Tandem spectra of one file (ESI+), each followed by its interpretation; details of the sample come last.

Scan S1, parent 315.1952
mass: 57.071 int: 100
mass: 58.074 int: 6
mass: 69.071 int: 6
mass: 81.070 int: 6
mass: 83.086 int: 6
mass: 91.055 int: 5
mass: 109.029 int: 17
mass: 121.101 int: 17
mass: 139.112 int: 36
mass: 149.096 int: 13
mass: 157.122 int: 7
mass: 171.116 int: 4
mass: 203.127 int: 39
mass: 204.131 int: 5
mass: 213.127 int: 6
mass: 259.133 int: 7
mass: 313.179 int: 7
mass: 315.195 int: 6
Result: Best ion formula, uncertain: C20H27O3+. This spectrum alone may not be enough to confirm it. Retention time: 824 s. Energy setting: 30.
Peak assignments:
  57.071 C4H9+
  69.071 C5H9+
  81.070 C6H9+
  83.086 C6H11+
  91.055 C7H7+
  109.029 C6H5O2+
  121.101 C9H13+
  139.112 C9H15O+
  149.096 C10H13O+
  157.122 C9H17O2+
  171.116 C13H15+
  259.133 C16H19O3+ (C4H8 lost)
  315.195 C20H27O3+ precursor

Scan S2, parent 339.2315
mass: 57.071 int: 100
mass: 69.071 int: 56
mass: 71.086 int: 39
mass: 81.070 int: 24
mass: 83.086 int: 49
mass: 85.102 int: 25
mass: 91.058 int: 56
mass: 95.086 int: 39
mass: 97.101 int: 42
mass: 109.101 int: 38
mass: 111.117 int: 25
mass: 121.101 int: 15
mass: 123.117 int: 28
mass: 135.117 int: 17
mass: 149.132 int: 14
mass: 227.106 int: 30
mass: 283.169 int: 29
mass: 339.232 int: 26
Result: Best ion formula, uncertain: C23H31O2+. May be an in-source fragment. The spectrum may be mixed. Retention time: 824 s. Energy setting: 30.
Peak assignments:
  57.071 C4H9+
  69.071 C5H9+
  71.086 C5H11+
  81.070 C6H9+
  83.086 C6H11+
  85.102 C6H13+
  95.086 C7H11+
  97.101 C7H13+
  109.101 C8H13+
  111.117 C8H15+
  121.101 C9H13+
  135.117 C10H15+
  149.132 C11H17+
  227.106 C15H15O2+
  283.169 C19H23O2+ (C4H8 lost)
  339.232 C23H31O2+ precursor

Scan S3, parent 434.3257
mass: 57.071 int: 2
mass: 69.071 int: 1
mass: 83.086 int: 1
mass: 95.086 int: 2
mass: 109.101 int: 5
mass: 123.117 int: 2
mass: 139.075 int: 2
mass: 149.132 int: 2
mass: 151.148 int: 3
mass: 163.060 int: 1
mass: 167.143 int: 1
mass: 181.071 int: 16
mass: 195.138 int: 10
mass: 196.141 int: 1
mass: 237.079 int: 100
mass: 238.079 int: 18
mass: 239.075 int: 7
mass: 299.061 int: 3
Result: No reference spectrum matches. Formula candidates: C26H44NO4+, score 0.86. Under C26H44NO4+: fragment formulas: 195.138 C12H19O2+, 109.101 C8H13+. The spectrum may be mixed. Retention time: 825 s. Energy setting: 30.

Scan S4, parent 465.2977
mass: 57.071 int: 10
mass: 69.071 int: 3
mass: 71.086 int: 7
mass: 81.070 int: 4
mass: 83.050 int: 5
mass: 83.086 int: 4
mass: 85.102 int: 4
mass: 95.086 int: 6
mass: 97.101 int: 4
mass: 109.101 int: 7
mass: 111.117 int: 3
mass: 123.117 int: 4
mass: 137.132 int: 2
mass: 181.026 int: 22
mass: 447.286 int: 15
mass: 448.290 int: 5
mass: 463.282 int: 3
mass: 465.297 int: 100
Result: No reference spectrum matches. No formula scored well. Fragments with one fitting formula: 137.132 C10H17+, 111.117 C8H15+, 109.101 C8H13+, 97.101 C7H13+, 95.086 C7H11+, 85.102 C6H13+, 83.086 C6H11+, 83.050 C5H7O+, 81.070 C6H9+, 71.086 C5H11+, 69.071 C5H9+. Retention time: 825 s. Energy setting: 30.

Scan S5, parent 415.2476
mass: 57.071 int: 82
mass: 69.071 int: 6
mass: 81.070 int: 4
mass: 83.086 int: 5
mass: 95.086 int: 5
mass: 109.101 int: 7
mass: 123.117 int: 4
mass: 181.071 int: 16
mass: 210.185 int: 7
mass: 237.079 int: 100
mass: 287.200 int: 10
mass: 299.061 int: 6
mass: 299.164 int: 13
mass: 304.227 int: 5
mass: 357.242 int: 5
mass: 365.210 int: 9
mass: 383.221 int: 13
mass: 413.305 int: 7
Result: Best ion formula, uncertain: C25H35O5+. Much of the strong signal is not assigned to this ion. Retention time: 826 s. Energy setting: 30.

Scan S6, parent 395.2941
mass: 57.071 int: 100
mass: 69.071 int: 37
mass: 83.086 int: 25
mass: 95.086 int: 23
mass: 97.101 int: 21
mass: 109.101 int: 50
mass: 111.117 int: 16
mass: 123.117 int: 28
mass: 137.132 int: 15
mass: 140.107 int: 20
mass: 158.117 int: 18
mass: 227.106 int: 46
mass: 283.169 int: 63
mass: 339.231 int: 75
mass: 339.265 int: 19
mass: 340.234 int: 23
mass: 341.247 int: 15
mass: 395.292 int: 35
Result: Best ion formula, uncertain: C27H39O2+. Retention time: 826 s. Energy setting: 30.
Peak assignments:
  57.071 C4H9+
  69.071 C5H9+
  83.086 C6H11+
  95.086 C7H11+
  97.101 C7H13+
  109.101 C8H13+
  111.117 C8H15+
  137.132 C10H17+
  227.106 C15H15O2+
  341.247 C23H33O2+ (C4H6 lost)
  395.292 C27H39O2+ precursor

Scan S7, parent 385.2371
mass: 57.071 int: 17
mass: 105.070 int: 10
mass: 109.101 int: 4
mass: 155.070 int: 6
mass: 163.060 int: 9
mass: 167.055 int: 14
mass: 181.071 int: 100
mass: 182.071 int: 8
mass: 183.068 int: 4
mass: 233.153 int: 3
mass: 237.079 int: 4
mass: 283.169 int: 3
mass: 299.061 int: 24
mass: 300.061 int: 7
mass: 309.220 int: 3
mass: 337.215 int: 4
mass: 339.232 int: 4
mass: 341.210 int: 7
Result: Best ion formula, uncertain: C24H33O4+. Much of the strong signal is not assigned to this ion. The spectrum may be mixed. Retention time: 827 s. Energy setting: 30.

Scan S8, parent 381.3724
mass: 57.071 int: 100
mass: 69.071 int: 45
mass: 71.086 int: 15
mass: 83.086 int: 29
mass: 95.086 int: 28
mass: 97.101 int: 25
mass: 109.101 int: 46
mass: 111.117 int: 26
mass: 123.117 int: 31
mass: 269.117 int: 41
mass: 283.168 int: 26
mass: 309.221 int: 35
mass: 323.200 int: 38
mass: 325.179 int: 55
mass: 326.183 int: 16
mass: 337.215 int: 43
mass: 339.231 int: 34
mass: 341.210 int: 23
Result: Best ion formula, uncertain: C25H49O2+. The spectrum may be mixed. Retention time: 828 s. Energy setting: 30.
Peak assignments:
  57.071 C4H9+
  69.071 C5H9+
  71.086 C5H11+
  83.086 C6H11+
  95.086 C7H11+
  97.101 C7H13+
  109.101 C8H13+
  111.117 C8H15+

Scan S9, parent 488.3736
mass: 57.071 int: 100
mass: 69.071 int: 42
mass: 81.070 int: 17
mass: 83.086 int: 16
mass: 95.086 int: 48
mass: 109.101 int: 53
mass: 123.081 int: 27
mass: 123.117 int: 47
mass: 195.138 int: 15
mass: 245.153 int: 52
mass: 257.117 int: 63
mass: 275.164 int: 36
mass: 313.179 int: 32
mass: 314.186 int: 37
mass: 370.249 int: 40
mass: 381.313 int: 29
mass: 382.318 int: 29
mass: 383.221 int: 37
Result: Best ion formula, uncertain: C30H50NO4+. Retention time: 829 s. Energy setting: 30.
Peak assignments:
  57.071 C4H9+
  69.071 C5H9+
  81.070 C6H9+
  83.086 C6H11+
  95.086 C7H11+
  109.101 C8H13+
  123.081 C8H11O+
  195.138 C12H19O2+
  275.164 C17H23O3+

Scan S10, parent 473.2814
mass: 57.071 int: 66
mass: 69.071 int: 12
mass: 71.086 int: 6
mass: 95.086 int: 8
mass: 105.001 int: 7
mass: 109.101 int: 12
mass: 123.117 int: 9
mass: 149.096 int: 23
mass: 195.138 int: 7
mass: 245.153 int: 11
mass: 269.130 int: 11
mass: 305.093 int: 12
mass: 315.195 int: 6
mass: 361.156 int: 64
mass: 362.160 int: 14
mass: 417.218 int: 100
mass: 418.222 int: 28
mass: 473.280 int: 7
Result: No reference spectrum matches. No formula scored well. Fragments with one fitting formula: 109.101 C8H13+, 95.086 C7H11+, 71.086 C5H11+, 69.071 C5H9+. Retention time: 829 s. Energy setting: 30.

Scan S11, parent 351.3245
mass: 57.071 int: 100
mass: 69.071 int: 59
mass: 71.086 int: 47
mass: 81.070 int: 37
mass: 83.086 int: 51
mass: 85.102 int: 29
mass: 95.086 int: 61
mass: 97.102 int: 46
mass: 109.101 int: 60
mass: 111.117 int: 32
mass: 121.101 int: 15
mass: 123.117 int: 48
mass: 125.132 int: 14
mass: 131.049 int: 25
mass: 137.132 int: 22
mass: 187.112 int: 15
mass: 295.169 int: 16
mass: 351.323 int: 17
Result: Best ion formula, uncertain: C23H43O2+. The spectrum may be mixed. Retention time: 829 s. Energy setting: 30.
Peak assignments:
  57.071 C4H9+
  69.071 C5H9+
  71.086 C5H11+
  81.070 C6H9+
  83.086 C6H11+
  85.102 C6H13+
  95.086 C7H11+
  97.102 C7H13+
  109.101 C8H13+
  111.117 C8H15+
  121.101 C9H13+
  125.132 C9H17+
  137.132 C10H17+
  351.323 C23H43O2+ precursor

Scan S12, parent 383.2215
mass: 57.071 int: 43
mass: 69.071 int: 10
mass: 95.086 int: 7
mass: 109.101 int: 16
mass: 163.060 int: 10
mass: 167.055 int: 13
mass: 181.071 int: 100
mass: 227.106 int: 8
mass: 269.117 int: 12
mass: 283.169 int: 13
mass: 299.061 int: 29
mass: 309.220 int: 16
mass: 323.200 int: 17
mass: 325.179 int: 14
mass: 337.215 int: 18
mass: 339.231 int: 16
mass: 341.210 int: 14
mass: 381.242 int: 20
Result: Best ion formula, uncertain: C24H31O4+. Retention time: 829 s. Energy setting: 30.

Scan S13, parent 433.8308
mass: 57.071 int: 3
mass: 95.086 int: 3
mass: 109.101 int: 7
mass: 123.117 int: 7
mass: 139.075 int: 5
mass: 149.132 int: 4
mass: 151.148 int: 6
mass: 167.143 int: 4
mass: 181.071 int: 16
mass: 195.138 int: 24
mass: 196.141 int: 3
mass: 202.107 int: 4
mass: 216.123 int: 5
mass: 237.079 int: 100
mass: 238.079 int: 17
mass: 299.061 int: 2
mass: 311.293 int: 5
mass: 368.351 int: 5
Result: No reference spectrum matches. No formula scored well. Fragments with one fitting formula: 151.148 C11H19+, 109.101 C8H13+. The spectrum may be mixed. Retention time: 830 s. Energy setting: 30.

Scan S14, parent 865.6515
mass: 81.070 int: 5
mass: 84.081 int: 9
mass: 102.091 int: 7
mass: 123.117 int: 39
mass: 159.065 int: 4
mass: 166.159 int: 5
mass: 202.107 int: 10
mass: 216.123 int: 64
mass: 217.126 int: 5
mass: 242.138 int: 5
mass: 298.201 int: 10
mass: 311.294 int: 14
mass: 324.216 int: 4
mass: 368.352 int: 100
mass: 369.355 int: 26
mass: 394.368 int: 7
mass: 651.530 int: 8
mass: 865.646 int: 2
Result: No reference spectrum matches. No formula scored well. Fragments with one fitting formula: 102.091 C5H12NO+, 84.081 C5H10N+, 81.070 C6H9+. Retention time: 830 s. Energy setting: 30.

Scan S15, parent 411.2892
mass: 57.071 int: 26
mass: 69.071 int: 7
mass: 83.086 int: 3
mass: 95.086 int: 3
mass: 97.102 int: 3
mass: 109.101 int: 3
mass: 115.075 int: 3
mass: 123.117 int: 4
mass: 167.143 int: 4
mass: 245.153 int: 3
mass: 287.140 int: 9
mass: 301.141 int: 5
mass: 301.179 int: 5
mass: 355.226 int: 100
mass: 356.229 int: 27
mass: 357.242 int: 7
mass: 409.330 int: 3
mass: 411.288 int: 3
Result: Best ion formula, uncertain: C27H39O3+. Retention time: 831 s. Energy setting: 30.

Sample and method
Sample origin: Cricetulus griseus
Acquired on: Thermo Q Exactive Orbitrap
Study design: Lipidomics of Golgi membrane from Chinese hamster ovary cells to detect short acyl chain phosphatidylcholines. The finding suggests how short phosphatidic acid and diacylglycerol could be generated for COPI vesicle fission. Only one run is present, so there is no comparison.
Extract: acidified chloroform/methanol (1:2)
Material: Golgi membrane from CHO cells
Run details: Golgi membrane sample; chromatography: Reversed phase; ACQUITY BEH C8 column (2.1 × 100 mm, 1.7 µm)
Project: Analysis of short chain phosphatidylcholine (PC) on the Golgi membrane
